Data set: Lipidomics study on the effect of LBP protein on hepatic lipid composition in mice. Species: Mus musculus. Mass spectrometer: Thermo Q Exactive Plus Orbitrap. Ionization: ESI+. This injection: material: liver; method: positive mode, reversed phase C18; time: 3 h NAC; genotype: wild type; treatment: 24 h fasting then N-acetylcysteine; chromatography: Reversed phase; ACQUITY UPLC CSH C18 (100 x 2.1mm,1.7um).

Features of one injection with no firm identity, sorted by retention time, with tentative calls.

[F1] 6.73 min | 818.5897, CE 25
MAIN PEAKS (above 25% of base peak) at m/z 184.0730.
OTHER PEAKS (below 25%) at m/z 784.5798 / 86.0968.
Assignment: Likely the lipid PC 36:2;O2 (C44H84NO10P, [M+H]+).
Peak assignments: m/z 184.0730 C5H15NO4P+; m/z 86.0968 C5H12N+

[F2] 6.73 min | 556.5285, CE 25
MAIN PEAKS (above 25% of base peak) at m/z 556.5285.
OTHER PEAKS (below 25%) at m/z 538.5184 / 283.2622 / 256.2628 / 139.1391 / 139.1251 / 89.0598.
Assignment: Best ion formula, uncertain: C34H70NO4+. This scan alone may not settle the call.

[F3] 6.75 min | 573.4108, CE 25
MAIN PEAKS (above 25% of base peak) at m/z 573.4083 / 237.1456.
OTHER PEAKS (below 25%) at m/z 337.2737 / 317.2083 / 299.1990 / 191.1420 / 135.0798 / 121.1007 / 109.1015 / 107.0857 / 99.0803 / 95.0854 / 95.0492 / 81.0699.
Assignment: Low-mass fragments fit 121.1007 C9H13+, 109.1015 C8H13+, 107.0857 C8H11+, 95.0854 C7H11+, 95.0492 C6H7O+, 81.0699 C6H9+.

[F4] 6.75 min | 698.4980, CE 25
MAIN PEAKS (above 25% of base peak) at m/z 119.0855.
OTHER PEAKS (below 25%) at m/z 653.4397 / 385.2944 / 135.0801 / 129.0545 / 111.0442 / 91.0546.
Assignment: Formula candidates: C42H68NO7+, score 0.87. The first would be C42H67NO7 as [M+H]+. Under C42H68NO7+: fragments: 653.4397 C40H61O7+, 129.0545 C6H9O3+, 119.0855 C9H11+.

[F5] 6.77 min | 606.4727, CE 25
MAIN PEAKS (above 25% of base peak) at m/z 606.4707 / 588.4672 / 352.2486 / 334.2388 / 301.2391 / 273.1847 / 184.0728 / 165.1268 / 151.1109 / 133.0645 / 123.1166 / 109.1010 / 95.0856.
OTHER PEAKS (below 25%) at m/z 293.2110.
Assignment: Low-mass fragments fit 123.1166 C9H15+, 109.1010 C8H13+, 95.0856 C7H11+.

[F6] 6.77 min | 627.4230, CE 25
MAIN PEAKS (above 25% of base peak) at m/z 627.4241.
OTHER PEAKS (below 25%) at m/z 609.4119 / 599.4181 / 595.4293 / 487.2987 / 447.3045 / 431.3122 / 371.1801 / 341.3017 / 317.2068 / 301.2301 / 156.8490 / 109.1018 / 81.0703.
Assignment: Low-mass fragments fit 109.1018 C8H13+, 81.0703 C6H9+.

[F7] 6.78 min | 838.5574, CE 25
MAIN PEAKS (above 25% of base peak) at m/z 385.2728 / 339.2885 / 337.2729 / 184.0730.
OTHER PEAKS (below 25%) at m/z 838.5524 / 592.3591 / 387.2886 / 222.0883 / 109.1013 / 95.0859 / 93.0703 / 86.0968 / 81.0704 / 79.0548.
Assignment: Likely the lipid PS 40:5 (C46H80NO10P, [M+H]+).
Peak assignments: m/z 838.5524 C46H81NO10P+ precursor; m/z 387.2886 C25H39O3+; m/z 339.2885 C21H39O3+; m/z 184.0730 C5H15NO4P+; m/z 95.0859 C7H11+; m/z 86.0968 C5H12N+; m/z 81.0704 C6H9+

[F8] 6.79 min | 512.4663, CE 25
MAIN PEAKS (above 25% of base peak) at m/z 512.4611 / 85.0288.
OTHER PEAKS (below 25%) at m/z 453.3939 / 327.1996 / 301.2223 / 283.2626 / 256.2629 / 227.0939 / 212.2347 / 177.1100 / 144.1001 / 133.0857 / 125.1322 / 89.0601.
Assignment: Losses from the precursor: C3H9N to 453.3939. Low-mass fragments fit 89.0601 C4H9O2+, 85.0288 C4H5O2+.

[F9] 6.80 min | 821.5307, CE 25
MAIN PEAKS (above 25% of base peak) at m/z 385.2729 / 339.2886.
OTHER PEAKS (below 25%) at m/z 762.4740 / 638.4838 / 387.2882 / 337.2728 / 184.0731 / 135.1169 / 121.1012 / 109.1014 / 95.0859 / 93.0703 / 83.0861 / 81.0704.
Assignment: Best ion formula, uncertain: C46H78O10P+.
Peak assignments: m/z 339.2886 C21H39O3+; m/z 135.1169 C10H15+; m/z 121.1012 C9H13+; m/z 95.0859 C7H11+; m/z 93.0703 C7H9+; m/z 83.0861 C6H11+; m/z 81.0704 C6H9+

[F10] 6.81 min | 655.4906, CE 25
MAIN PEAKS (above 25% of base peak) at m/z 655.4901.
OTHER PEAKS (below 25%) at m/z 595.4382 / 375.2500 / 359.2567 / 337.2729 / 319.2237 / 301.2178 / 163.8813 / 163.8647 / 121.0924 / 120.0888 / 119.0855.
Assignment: Best ion formula, uncertain: C39H68NaO6+.
Peak assignments: m/z 655.4901 C39H68NaO6+ precursor; m/z 375.2500 C21H36NaO4+; m/z 359.2567 C21H36NaO3+; m/z 319.2237 C18H32NaO3+; m/z 301.2178 C20H29O2+; m/z 119.0855 C9H11+

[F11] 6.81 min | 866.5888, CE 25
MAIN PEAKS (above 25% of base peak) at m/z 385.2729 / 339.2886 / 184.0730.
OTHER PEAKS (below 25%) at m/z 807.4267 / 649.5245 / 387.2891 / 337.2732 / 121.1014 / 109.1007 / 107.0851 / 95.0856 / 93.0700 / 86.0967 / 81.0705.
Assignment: Likely formula C48H84NO10P ([M+H]+, ion C48H85NO10P+). Class: Glycerophospholipids.
Peak assignments: m/z 387.2891 C25H39O3+; m/z 339.2886 C21H39O3+; m/z 337.2732 C21H37O3+; m/z 184.0730 C5H15NO4P+; m/z 95.0856 C7H11+; m/z 86.0967 C5H12N+; m/z 81.0705 C6H9+

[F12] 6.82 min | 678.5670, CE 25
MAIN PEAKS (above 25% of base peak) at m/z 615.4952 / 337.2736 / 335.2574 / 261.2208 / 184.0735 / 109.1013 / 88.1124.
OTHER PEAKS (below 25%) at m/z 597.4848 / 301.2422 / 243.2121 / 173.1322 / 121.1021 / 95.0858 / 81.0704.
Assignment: Low-mass fragments fit 173.1322 C13H17+, 121.1021 C9H13+, 109.1013 C8H13+, 95.0858 C7H11+, 88.1124 C5H14N+, 81.0704 C6H9+.

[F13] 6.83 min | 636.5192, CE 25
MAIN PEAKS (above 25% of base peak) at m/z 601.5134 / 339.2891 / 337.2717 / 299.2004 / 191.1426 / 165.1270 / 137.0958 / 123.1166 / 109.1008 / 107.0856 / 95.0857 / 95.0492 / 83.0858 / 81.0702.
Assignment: Low-mass fragments fit 123.1166 C9H15+, 109.1008 C8H13+, 107.0856 C8H11+, 95.0857 C7H11+, 95.0492 C6H7O+, 83.0858 C6H11+, 81.0702 C6H9+.

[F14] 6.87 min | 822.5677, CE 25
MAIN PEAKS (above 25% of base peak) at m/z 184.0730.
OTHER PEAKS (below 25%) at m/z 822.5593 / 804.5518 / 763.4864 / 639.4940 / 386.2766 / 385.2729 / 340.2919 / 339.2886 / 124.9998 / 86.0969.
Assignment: Likely the lipid PC 38:6;O (C46H80NO9P, [M+H]+).
Peak assignments: m/z 822.5593 C46H81NO9P+ precursor; m/z 804.5518 C46H79NO8P+ loss of H2O; m/z 339.2886 C21H39O3+; m/z 184.0730 C5H15NO4P+; m/z 86.0969 C5H12N+

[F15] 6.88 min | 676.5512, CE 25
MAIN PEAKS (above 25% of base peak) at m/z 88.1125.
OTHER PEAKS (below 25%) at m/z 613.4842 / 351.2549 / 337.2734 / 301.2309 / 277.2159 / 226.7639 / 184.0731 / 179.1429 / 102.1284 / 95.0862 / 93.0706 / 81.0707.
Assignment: Formula candidates: C41H74NO6+, score 0.69. Under C41H74NO6+: peaks explained: 613.4842 C39H65O5+, 351.2549 C21H35O4+, 337.2734 C21H37O3+, 277.2159 C18H29O2+, 179.1429 C12H19O+.

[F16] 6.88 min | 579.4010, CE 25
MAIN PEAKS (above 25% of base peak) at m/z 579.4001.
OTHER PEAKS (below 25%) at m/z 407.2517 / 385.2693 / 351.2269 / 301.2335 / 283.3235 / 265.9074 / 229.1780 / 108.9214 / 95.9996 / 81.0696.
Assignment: Best ion formula, uncertain: C35H56NaO5+. This scan alone may not settle the call.

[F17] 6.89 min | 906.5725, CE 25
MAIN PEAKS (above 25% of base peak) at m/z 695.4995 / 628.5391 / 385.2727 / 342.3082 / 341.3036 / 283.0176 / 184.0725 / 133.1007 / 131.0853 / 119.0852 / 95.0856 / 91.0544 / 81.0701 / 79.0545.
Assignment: Low-mass fragments fit 133.1007 C10H13+, 131.0853 C10H11+, 119.0852 C9H11+, 95.0856 C7H11+, 91.0544 C7H7+, 81.0701 C6H9+, 79.0545 C6H7+. Possible markers: 91.0544 (benzyl or tropylium).

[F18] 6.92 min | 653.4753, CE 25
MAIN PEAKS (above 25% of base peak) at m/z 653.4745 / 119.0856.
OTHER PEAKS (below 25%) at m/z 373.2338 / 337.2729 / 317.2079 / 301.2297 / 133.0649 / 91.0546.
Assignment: Best ion formula, uncertain: C39H66NaO6+. This ion alone may not settle the call.
Peak assignments: m/z 653.4745 C39H66NaO6+ precursor; m/z 119.0856 C9H11+

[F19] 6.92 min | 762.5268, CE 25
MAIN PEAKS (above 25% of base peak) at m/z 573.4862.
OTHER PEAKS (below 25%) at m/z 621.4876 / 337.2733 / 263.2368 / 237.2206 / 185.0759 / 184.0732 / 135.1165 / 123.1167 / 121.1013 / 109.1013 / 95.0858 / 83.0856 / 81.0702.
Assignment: Ion formula C40H77NO10P+; adduct and structure open.

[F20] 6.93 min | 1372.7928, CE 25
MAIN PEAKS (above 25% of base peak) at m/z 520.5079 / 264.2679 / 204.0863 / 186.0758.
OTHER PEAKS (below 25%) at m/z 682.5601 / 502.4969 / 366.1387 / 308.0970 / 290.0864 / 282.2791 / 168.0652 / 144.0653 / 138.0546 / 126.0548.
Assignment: Tentatively CCCCCCCCCCCCCC=CC(O)C(COC1OC(CO)C(OC2OC(CO)C(OC3OC(CO)C(O)C(O)C3NC(C)=O)C(OC3(C(=O)O)CC(O)C(NC(=O)CO)C(C(O)C(O)CO)O3)C2O)C(O)C1O)NC(=O)CCCCCCCCCCCCCCC or a related isomer (C65H117N3O27, [M+H]+).
Candidates for C65H117N3O27 [M+H]+, with the chance of each: CCCCCCCCCCCCCC=CC(O)C(COC1OC(CO)C(OC2OC(CO)C(OC3OC(CO)C(O)C(O)C3NC(C)=O)C(OC3(C(=O)O)CC(O)C(NC(=O)CO)C(C(O)C(O)CO)O3)C2O)C(O)C1O)NC(=O)CCCCCCCCCCCCCCC: 0.38; not listed: 0.62
Peak assignments: m/z 502.4969 C29H64N3O3+; m/z 366.1387 C14H24NO10+; m/z 308.0970 C11H18NO9+; m/z 290.0864 C11H16NO8+; m/z 282.2791 C18H36NO+; m/z 264.2679 C18H34N+; m/z 204.0863 C8H14NO5+; m/z 186.0758 C8H12NO4+; m/z 168.0652 C8H10NO3+; m/z 144.0653 C6H10NO3+; m/z 138.0546 C7H8NO2+; m/z 126.0548 C6H8NO2+

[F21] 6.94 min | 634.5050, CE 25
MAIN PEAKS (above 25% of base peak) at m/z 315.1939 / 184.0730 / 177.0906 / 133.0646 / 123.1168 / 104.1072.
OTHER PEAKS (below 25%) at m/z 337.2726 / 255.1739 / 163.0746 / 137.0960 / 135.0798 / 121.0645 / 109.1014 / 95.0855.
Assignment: Low-mass fragments fit 123.1168 C9H15+, 109.1014 C8H13+, 104.1072 C5H14NO+, 95.0855 C7H11+. Possible markers: 104.1072 (choline).

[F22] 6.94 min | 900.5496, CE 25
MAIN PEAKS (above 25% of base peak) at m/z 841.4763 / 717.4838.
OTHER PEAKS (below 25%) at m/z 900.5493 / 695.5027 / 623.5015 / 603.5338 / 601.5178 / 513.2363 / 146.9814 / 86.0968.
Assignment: Likely the lipid PC 44:12 (C52H80NO8P, [M+Na]+).
Peak assignments: m/z 900.5493 C52H80NNaO8P+ precursor; m/z 841.4763 C49H71NaO8P+ loss of C3H9N; m/z 146.9814 C2H5NaO4P+; m/z 86.0968 C5H12N+

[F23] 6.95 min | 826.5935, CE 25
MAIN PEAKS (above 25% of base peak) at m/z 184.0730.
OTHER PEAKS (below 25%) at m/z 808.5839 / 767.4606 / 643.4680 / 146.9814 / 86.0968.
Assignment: Likely the lipid PC 38:4;O (C46H84NO9P, [M+H]+).
Peak assignments: m/z 808.5839 C46H83NO8P+ loss of H2O; m/z 184.0730 C5H15NO4P+; m/z 86.0968 C5H12N+

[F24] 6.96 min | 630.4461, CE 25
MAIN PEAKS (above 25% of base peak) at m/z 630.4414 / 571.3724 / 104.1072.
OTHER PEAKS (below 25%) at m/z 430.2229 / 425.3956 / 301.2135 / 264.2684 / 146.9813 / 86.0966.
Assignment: Low-mass fragments fit 104.1072 C5H14NO+, 86.0966 C5H12N+. Possible markers: 104.1072 (choline).

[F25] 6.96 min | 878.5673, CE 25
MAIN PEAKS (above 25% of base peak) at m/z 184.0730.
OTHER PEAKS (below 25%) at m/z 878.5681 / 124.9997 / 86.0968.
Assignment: Likely the lipid PC 44:12 (C52H80NO8P, [M+H]+).
Peak assignments: m/z 878.5681 C52H81NO8P+ precursor; m/z 184.0730 C5H15NO4P+; m/z 86.0968 C5H12N+

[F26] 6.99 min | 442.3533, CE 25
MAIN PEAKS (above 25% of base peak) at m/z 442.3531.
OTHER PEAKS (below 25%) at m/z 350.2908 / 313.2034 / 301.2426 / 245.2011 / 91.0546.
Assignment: Low-mass fragments fit 91.0546 C7H7+. Possible markers: 91.0546 (benzyl or tropylium). Formula candidates: C25H48NO5+, score 0.09.

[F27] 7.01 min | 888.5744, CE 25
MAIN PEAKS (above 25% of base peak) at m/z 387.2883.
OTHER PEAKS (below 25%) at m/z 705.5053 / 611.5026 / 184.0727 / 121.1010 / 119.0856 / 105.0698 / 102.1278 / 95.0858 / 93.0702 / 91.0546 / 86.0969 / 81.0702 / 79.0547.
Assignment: Best ion formula, uncertain: C50H83NO10P+.

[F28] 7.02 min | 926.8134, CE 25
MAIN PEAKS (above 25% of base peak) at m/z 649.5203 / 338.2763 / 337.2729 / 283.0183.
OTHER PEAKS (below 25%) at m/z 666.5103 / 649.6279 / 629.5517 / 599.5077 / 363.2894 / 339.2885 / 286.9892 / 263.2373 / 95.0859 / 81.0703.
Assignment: Best ion formula, uncertain: C59H108NO6+.

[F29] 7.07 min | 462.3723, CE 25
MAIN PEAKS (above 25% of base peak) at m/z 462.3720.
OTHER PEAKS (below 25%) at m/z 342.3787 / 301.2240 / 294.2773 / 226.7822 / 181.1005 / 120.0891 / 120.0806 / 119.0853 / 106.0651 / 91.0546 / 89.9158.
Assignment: A weak lead: FA 18:1 amide of dibenzylamine, C32H47NO, [M+H]+.
Peak assignments: m/z 462.3720 C32H48NO+ precursor; m/z 120.0806 C8H10N+; m/z 119.0853 C9H11+; m/z 106.0651 C7H8N+; m/z 91.0546 C7H7+
